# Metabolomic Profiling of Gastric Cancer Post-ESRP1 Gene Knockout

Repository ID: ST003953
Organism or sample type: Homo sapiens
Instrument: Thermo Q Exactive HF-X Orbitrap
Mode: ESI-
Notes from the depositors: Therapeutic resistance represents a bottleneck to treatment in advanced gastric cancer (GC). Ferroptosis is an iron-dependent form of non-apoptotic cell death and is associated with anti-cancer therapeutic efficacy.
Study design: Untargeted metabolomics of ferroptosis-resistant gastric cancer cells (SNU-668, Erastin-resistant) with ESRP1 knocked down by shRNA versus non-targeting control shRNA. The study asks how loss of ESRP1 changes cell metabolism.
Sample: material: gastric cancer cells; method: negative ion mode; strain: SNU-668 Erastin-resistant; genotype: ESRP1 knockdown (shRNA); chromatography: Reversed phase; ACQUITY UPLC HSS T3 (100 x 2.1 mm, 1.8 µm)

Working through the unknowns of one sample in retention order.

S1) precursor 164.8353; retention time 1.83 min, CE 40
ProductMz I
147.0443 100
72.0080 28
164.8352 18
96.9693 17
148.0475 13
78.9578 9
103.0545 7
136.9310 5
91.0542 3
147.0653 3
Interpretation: Not annotated. The spectrum may be mixed.

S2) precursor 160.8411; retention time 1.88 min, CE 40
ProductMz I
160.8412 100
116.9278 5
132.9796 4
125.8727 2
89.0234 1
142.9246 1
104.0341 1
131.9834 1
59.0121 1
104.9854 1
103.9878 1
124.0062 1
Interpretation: Likely inorganic or metal-containing ion.

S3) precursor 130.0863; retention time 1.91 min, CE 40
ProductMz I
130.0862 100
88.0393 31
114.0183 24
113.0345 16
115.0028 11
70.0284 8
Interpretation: Likely formula C6H13NO2 ([M-H]-, ion C6H12NO2-).

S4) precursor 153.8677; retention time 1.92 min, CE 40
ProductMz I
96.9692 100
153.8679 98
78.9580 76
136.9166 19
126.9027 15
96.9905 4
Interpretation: Likely inorganic or metal-containing ion.

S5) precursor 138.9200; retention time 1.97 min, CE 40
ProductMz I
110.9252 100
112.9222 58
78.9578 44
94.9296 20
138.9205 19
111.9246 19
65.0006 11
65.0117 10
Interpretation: Likely inorganic or metal-containing ion.

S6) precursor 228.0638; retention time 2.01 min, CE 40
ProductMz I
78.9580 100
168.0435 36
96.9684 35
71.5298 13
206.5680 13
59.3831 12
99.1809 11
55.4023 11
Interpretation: Likely Phosphocholine, C[N+](C)(C)CCOP(=O)([O-])O (C5H14NO4P, [M+HCOO]-).
Possible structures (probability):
Phosphocholine, C[N+](C)(C)CCOP(=O)([O-])O as [M+HCOO]-, p=0.87
Demanyl phosphate, CN(C)CCOP(=O)(O)O as [M+CH3COO]-, p=0.03
other, p=0.10
Fragment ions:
78.9580 O3P- metaphosphate
96.9684 H2O4P- dihydrogen phosphate

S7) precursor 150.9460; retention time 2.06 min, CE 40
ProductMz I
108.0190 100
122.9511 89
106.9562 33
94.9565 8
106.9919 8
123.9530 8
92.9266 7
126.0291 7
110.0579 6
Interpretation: Likely inorganic or metal-containing ion. The spectrum may be mixed.

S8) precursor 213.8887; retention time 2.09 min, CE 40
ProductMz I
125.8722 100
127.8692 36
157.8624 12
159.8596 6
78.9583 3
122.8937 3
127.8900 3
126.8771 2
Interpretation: Likely inorganic or metal-containing ion.

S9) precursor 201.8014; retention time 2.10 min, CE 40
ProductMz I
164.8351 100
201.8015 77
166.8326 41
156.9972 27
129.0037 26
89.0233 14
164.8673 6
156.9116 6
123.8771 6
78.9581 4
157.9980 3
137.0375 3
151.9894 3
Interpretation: Likely inorganic or metal-containing ion. A better scan would help confirm this.

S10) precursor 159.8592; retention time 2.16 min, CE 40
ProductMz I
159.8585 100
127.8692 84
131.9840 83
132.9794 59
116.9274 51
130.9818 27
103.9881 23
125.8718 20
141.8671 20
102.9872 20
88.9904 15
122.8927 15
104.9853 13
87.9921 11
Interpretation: Likely inorganic or metal-containing ion.

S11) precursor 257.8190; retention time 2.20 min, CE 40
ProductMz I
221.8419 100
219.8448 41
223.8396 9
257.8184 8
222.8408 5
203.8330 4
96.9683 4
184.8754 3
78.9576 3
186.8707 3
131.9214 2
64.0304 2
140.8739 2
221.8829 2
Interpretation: Likely inorganic or metal-containing ion.

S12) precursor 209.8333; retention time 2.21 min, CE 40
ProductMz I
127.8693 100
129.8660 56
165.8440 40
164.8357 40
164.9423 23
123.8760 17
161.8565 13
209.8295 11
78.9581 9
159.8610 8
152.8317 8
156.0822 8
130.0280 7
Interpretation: Likely inorganic or metal-containing ion.

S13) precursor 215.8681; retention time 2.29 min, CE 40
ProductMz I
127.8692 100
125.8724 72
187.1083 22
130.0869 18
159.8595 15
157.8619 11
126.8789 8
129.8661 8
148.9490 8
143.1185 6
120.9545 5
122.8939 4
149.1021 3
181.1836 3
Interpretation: Likely inorganic or metal-containing ion. The spectrum may be mixed.

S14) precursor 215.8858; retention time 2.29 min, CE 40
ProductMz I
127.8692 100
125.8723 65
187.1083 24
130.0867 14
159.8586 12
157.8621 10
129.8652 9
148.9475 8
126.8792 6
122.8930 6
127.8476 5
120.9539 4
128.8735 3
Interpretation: Likely inorganic or metal-containing ion.

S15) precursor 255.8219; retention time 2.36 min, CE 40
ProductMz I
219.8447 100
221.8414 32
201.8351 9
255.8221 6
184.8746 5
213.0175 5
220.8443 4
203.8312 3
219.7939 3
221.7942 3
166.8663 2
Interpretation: Likely inorganic or metal-containing ion.

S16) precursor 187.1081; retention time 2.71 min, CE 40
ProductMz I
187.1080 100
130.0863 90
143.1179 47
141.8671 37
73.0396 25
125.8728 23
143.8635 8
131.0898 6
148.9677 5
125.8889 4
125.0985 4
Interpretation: Likely formula C8H16N2O3 ([M-H]-, ion C8H15N2O3-). A better scan would help confirm this.
Possible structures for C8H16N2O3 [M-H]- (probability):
Gly-Leu, CC(C)CC(NC(=O)CN)C(=O)O, p=0.34
Gly-Ile, CCC(C)C(NC(=O)CN)C(=O)O, p=0.04
other, p=0.62
Fragment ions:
73.0396 C2H5N2O-
130.0863 C6H12NO2-
143.1179 C7H15N2O-
187.1080 C8H15N2O3- precursor

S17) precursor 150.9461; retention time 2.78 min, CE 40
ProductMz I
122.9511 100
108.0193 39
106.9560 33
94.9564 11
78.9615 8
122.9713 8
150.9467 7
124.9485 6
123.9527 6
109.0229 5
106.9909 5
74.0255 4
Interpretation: Likely inorganic or metal-containing ion.

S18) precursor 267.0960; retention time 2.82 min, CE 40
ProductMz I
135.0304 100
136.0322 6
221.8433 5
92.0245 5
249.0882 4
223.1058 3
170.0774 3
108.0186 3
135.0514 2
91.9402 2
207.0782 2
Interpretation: The ion is C10H16N2NaO5-. This ion alone may not settle the call. The spectrum may be mixed.

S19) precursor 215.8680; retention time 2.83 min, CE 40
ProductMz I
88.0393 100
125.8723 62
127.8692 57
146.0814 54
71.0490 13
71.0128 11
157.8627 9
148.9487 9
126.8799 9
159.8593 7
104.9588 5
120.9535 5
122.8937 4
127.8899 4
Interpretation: Likely inorganic or metal-containing ion.

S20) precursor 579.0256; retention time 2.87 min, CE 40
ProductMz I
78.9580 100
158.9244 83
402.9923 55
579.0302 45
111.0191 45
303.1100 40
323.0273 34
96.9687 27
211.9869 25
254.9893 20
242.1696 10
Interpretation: Likely Uridine 5'-diphosphoglucuronic acid, O=C(O)C1OC(OP(=O)(O)OP(=O)(O)OCC2OC(n3ccc(=O)[nH]c3=O)C(O)C2O)C(O)C(O)C1O or a close isomer (C15H22N2O18P2, [M-H]-).
Possible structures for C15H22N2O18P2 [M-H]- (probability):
Uridine 5'-diphosphoglucuronic acid, O=C(O)C1OC(OP(=O)(O)OP(=O)(O)OCC2OC(n3ccc(=O)[nH]c3=O)C(O)C2O)C(O)C(O)C1O, p=0.88
other, p=0.12
Fragment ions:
78.9580 O3P-
96.9687 H2O4P-
111.0191 C4H3N2O2-
211.9869 C4H8NO5P2-
254.9893 C6H8O9P-
402.9923 C9H13N2O12P2-

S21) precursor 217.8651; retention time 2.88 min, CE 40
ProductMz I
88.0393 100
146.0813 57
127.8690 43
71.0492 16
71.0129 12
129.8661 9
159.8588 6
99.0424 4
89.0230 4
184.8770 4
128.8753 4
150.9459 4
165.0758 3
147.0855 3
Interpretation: Likely inorganic or metal-containing ion. A better scan would help confirm this. The spectrum may be mixed.

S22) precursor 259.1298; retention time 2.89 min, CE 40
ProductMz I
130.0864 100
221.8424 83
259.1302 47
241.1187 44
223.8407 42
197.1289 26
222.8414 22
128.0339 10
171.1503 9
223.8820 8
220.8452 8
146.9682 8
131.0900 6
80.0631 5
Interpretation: Likely formula C11H20N2O5 ([M-H]-, ion C11H19N2O5-).

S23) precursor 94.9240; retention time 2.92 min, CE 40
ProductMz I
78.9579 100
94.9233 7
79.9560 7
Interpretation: Likely inorganic or metal-containing ion. A better scan would help confirm this.

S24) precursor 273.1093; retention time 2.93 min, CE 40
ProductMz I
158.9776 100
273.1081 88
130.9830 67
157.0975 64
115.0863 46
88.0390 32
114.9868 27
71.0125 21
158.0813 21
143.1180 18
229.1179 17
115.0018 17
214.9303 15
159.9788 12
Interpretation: The ion is C11H17N2O6-.

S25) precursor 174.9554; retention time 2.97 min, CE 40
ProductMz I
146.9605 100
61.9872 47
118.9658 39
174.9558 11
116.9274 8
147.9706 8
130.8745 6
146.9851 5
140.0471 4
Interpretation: Likely inorganic or metal-containing ion.

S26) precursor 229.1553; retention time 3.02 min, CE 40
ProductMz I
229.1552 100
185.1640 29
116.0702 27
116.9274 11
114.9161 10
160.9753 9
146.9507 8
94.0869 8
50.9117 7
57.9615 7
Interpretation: Likely formula C11H22N2O3 ([M-H]-, ion C11H21N2O3-).

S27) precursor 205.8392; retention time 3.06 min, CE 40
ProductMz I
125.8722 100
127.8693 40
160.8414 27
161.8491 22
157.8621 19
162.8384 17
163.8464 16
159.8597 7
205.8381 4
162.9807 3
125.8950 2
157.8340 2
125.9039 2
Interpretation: Likely inorganic or metal-containing ion.

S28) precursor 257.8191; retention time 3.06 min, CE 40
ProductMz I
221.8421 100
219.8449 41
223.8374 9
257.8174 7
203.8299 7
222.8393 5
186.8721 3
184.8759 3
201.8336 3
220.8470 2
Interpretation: Likely inorganic or metal-containing ion.

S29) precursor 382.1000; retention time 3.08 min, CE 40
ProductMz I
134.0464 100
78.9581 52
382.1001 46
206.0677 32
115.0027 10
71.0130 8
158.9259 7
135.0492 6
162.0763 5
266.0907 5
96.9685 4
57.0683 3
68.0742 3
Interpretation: [M-H]- of C14H17N5O8; best candidate, uncertain: S-N6-succinyladenosine, O=C(O)CC(Nc1ncnc2c1ncn2C1OC(CO)C(O)C1O)C(=O)O. The spectrum may be mixed.
Possible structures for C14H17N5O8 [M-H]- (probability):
S-N6-succinyladenosine, O=C(O)CC(Nc1ncnc2c1ncn2C1OC(CO)C(O)C1O)C(=O)O, p=0.68
other, p=0.32
Fragment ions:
71.0130 C3H3O2-
115.0027 C4H3O4-
134.0464 C5H4N5-
162.0763 C6H12NO4-
206.0677 C8H8N5O2-
382.1001 C14H16N5O8- precursor
